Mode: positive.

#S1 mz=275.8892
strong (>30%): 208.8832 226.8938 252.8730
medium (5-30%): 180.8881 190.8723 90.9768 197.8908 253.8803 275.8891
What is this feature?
Reads as inorganic or metal-containing ion. Retention 0.0 min.

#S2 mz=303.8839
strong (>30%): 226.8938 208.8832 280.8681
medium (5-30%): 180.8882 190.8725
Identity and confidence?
Reads as inorganic or metal-containing ion. Retention 0.0 min.

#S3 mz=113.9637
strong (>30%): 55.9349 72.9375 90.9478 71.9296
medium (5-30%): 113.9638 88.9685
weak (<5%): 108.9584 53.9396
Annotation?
Reads as inorganic or metal-containing ion. Retention 0.0 min.

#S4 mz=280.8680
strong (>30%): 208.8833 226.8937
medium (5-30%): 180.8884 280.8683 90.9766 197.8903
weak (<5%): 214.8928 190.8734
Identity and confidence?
Reads as inorganic or metal-containing ion. Retention 0.0 min.

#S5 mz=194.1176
strong (>30%): 194.1176 [precursor] 135.0441 [C8H7O2+ loss of C3H9N]
medium (5-30%): 58.0657 [C3H8N+]
Which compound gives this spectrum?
[M]+ of C11H16NO2; best candidate, uncertain: (4-carboxyphenyl)methyl-trimethylazanium, C[N+](C)(C)Cc1ccc(C(=O)O)cc1. Retention 0.1 min.
Chance of each structure for C11H16NO2 [M]+: (4-carboxyphenyl)methyl-trimethylazanium, C[N+](C)(C)Cc1ccc(C(=O)O)cc1 0.58; (3-carboxyphenyl)methyl-trimethylazanium, C[N+](C)(C)Cc1cccc(C(=O)O)c1 0.06; other 0.36

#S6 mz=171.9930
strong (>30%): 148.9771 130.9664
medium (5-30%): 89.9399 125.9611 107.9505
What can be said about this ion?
Reads as inorganic or metal-containing ion. Retention 0.1 min.

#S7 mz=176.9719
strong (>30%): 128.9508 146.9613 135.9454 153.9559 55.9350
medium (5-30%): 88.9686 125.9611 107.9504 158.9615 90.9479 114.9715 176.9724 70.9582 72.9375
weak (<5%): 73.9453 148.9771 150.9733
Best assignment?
Reads as inorganic or metal-containing ion. Retention 0.1 min.

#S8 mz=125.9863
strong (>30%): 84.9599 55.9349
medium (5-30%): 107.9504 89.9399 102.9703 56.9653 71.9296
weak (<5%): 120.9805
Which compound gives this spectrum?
Reads as inorganic or metal-containing ion. Retention 0.1 min.

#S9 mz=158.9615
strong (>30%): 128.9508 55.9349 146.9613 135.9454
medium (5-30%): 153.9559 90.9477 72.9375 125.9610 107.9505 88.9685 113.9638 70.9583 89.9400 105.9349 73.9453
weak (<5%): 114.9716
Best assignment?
Reads as inorganic or metal-containing ion. Retention 0.1 min.

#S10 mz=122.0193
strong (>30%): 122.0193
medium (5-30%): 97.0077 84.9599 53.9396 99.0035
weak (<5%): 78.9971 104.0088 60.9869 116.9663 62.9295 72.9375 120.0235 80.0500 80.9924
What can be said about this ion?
Losses from the precursor: H2O to 104.0088. Retention 0.1 min.

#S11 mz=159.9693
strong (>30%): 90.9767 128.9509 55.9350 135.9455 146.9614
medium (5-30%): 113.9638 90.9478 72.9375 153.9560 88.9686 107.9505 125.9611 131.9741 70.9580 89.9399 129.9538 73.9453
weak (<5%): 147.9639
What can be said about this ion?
Reads as inorganic or metal-containing ion. Retention 0.2 min.

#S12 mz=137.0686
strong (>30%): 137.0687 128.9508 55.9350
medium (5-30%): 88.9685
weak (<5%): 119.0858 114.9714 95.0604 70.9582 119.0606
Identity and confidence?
The ion is C5H10N2NaO+. This ion alone may not settle the call. Retention 0.3 min.

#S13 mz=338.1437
strong (>30%): 338.1437 [precursor]
medium (5-30%): 321.1167 [C12H18N4NaO5+ loss of NH3] 293.1223 [C11H18N4NaO4+ loss of CH3NO] 193.0584 [C7H10N2NaO3+]
weak (<5%): 168.0743 [C5H11N3NaO2+] 320.1337 [C12H19N5NaO4+ loss of H2O] 192.0747 [C7H11N3NaO2+] 210.0849 [C7H13N3NaO3+] 279.1062 [C10H16N4NaO4+ loss of C2H5NO] 152.0322 [C5H7NNaO3+] 151.0480 [C5H8N2NaO2+] 262.0786 277.1281 [C11H18N4NaO3+ loss of CH3NO2] 178.0585 [C6H9N3NaO2+] 124.0369 [C4H7NNaO2+] 90.9767 211.0672 294.1253 278.1230 [C10H17N5NaO3+ loss of C2H4O2] 304.8860 123.0529 [C4H8N2NaO+] 244.8615 64.9778 151.1236 [C9H15N2+]
Which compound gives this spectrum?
Likely N2-Acetyl-glutaminyl-glutamamide, CC(=O)NC(CCC(N)=O)C(=O)NC(CCC(N)=O)C(N)=O or a close isomer (C12H21N5O5, [M+Na]+). Class: Carboxylic acids and derivatives. Retention 0.3 min.
Chance of each structure for C12H21N5O5 [M+Na]+: N2-Acetyl-glutaminyl-glutamamide, CC(=O)NC(CCC(N)=O)C(=O)NC(CCC(N)=O)C(N)=O 0.77; other 0.23

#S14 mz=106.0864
strong (>30%): 106.0864 [precursor] 58.0657 [C3H8N+ loss of CH4O2] 88.0759 [C4H10NO+ loss of H2O]
medium (5-30%): 70.0655 [C4H8N+ loss of 2 H2O] 89.0837 97.0077
Identity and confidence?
Likely Diethanolamine, OCCNCCO (C4H11NO2, [M+H]+). Retention 0.3 min.
Chance of each structure for C4H11NO2 [M+H]+: Diethanolamine, OCCNCCO 0.78; other 0.22

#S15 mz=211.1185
strong (>30%): 211.1194 [precursor]
medium (5-30%): 110.0715 [C5H8N3+] 70.0655 [C4H8N+] 139.0979 [C6H11N4+ loss of C3H4O2] 165.1140 [C8H13N4+ loss of CH2O2] 81.0450 [C4H5N2+] 122.0713 [C6H8N3+ loss of C3H7NO2] 156.0765 [C6H10N3O2+ loss of C3H5N] 86.0965 [C5H12N+]
weak (<5%): 69.0703 [C5H9+] 84.9599 205.9327 187.9235 126.1335
What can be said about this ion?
C9H15N4O2+; most likely C9H14N4O2 as [M+H]+. No structure assigned. Retention 0.3 min.
Chance of each structure for C9H14N4O2 [M+H]+: Cc1ncc(CNC(=O)C(C)O)c(N)n1 (in silico) 0.19; other 0.81

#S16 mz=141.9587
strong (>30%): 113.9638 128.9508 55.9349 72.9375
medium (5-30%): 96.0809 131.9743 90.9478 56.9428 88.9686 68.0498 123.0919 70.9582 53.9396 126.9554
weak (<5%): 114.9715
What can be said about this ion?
Reads as inorganic or metal-containing ion. Retention 0.4 min.

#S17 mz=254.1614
strong (>30%): 254.1614 [precursor] 195.1129 [C10H15N2O2+ loss of CH5N3] 194.1290 [C10H16N3O+ loss of CH4N2O]
medium (5-30%): 167.1181 [C9H15N2O+ loss of C2H5N3O] 110.0714 [C5H8N3+] 237.1348 [C11H17N4O2+ loss of NH3]
weak (<5%): 209.1400 [C10H17N4O+ loss of CH3NO] 90.9768
What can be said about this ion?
Tentatively Verpacamide A, NC(N)=NCCCC1NC(=O)C2CCCN2C1=O or a related isomer (C11H19N5O2, [M+H]+). Class: Carboxylic acids and derivatives. Retention 0.4 min.
Chance of each structure for C11H19N5O2 [M+H]+: Verpacamide A, NC(N)=NCCCC1NC(=O)C2CCCN2C1=O 0.60; other 0.40

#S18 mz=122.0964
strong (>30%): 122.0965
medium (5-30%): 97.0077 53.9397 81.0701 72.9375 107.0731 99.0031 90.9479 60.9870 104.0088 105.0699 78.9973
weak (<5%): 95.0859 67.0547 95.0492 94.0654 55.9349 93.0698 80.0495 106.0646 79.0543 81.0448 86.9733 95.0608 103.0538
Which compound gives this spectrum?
Tentative composition C8H12N+. Retention 0.4 min.

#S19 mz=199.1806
strong (>30%): 199.1806 [precursor] 126.0914 [C7H12NO+ loss of C4H11N] 123.1168 [C9H15+ loss of C2H8N2O] 58.0657 [C3H8N+]
medium (5-30%): 182.1540 [C11H20NO+ loss of NH3] 84.0810 [C5H10N+ tetrahydropyridinium (piperidine type)] 100.0757 [C5H10NO+ loss of C6H13N]
weak (<5%): 81.0701 [C6H9+]
What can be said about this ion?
Likely N-(2,2,6,6-tetramethylpiperidin-4-yl)acetamide, CC(=O)NC1CC(C)(C)NC(C)(C)C1 (C11H22N2O, [M+H]+). Class: Piperidines. Retention 0.4 min.
Chance of each structure for C11H22N2O [M+H]+: N-(2,2,6,6-tetramethylpiperidin-4-yl)acetamide, CC(=O)NC1CC(C)(C)NC(C)(C)C1 0.75; other 0.25

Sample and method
Sample origin: Pseudomonas psychrophila
Instrument: Q Exactive
Study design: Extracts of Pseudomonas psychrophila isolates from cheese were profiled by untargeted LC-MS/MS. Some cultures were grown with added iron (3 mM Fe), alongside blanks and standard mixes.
Preparation in this study: Bacterial SPE extracts; C18 reversed-phase UHPLC, Thermo Q Exactive, positive polarity LC-MS/MS.
This injection: method: C18 RP, positive, Q Exactive
Study: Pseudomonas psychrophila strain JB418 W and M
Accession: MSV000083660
